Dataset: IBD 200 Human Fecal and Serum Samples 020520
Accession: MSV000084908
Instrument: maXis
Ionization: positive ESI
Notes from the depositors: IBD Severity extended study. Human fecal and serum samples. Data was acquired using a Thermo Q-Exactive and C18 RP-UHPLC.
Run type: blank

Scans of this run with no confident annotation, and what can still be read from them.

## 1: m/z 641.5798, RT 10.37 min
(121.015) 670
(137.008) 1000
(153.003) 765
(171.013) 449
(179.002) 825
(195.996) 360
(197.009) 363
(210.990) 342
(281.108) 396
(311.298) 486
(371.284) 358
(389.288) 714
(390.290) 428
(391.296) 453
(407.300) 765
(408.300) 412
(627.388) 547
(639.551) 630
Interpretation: Best ion formula, uncertain: C41H78NaO3+. This ion alone may not settle the call. Much of the strong signal is not assigned to this ion.

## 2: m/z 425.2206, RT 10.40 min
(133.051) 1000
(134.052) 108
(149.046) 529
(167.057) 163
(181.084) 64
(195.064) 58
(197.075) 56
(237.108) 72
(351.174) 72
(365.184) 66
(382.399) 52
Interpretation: Reads as siloxane background ion.

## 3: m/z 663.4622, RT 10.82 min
(121.014) 48
(137.009) 50
(139.002) 39
(194.992) 36
(264.275) 42
(383.138) 43 [C22H24O4P+]
(389.296) 38
(407.298) 33
(439.201) 233 [C26H32O4P+]
(495.262) 1000 [C30H40O4P+ loss of C12H24]
(496.269) 304
(497.268) 109
(551.326) 822 [C34H48O4P+ loss of C8H16]
(552.327) 321
(553.332) 47
(607.386) 310 [C38H56O4P+ loss of C4H8]
(608.393) 182
(661.516) 56
Interpretation: Likely Tris(2,4-di-tert-butylphenyl)phosphate, CC(C)(C)c1ccc(OP(=O)(Oc2ccc(C(C)(C)C)cc2C(C)(C)C)Oc2ccc(C(C)(C)C)cc2C(C)(C)C)c(C(C)(C)C)c1 (C42H63O4P, [M+H]+). Likely class: Organic phosphoric acids and derivatives.
Possible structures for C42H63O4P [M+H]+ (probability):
Tris(2,4-di-tert-butylphenyl)phosphate, CC(C)(C)c1ccc(OP(=O)(Oc2ccc(C(C)(C)C)cc2C(C)(C)C)Oc2ccc(C(C)(C)C)cc2C(C)(C)C)c(C(C)(C)C)c1 (82%)
something else (18%)

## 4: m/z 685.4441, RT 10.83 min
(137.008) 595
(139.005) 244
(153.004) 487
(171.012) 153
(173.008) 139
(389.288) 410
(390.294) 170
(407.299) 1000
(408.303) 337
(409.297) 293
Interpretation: Ion formula C42H63NaO4P+; adduct and structure open. This ion alone may not settle the call.

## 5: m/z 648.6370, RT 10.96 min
(178.999) 67
(184.074) 53
(262.252) 562 [C18H32N+]
(263.257) 85
(264.270) 1000 [C18H34N+]
(265.272) 367
(282.277) 139 [C18H36NO+]
(323.147) 48
(351.173) 52
(630.613) 88 [C42H80NO2+ loss of H2O]
(631.605) 56 [C42H79O3+ loss of NH3]
(635.521) 57
(645.413) 120
(645.502) 56
(645.580) 70
(646.438) 85
(646.521) 70
(646.618) 61
Interpretation: Likely formula C42H81NO3 ([M+H]+, ion C42H82NO3+). This scan alone may not settle the call.

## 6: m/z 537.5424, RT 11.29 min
(281.295) 150 [C18H37N2+]
(282.278) 1000 [C18H36NO+]
(283.282) 275
(299.305) 173 [C18H39N2O+]
Interpretation: [M+H]+ of C34H68N2O2; a weak lead is N-[2-(hexadecanoylamino)ethyl]hexadecanamide, CCCCCCCCCCCCCCCC(=O)NCCNC(=O)CCCCCCCCCCCCCCC or something close to it. Likely class: Fatty Acyls.
Possible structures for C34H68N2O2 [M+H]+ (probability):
N-[2-(hexadecanoylamino)ethyl]hexadecanamide, CCCCCCCCCCCCCCCC(=O)NCCNC(=O)CCCCCCCCCCCCCCC (66%)
something else (34%)

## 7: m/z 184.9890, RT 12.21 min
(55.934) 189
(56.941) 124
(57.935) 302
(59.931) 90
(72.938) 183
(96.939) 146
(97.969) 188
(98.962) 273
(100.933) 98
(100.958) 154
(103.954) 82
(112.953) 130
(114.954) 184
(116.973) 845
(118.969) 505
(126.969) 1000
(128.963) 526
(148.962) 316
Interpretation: Reads as inorganic or metal-containing ion.

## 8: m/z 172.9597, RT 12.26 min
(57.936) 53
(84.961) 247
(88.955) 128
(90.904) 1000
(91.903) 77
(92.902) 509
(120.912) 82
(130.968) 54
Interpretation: Reads as inorganic or metal-containing ion.

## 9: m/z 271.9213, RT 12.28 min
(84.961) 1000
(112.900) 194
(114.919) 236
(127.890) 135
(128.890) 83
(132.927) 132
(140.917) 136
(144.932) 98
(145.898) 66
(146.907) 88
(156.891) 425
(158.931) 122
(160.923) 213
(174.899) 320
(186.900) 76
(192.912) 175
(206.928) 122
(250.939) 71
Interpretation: Reads as inorganic or metal-containing ion.

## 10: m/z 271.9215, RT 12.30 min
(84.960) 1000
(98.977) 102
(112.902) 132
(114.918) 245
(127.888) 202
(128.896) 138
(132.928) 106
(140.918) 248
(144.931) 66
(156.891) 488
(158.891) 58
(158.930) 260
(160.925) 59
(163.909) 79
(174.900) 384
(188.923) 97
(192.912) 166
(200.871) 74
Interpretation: Reads as inorganic or metal-containing ion.

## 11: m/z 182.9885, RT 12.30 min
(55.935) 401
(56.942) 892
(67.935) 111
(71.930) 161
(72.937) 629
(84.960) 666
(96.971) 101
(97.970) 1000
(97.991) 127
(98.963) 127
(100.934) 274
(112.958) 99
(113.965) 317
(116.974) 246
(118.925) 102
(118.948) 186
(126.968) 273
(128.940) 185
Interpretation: Reads as inorganic or metal-containing ion.

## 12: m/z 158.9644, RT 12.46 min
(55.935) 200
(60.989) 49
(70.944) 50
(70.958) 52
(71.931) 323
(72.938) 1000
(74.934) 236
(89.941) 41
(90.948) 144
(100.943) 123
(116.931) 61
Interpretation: Reads as inorganic or metal-containing ion.
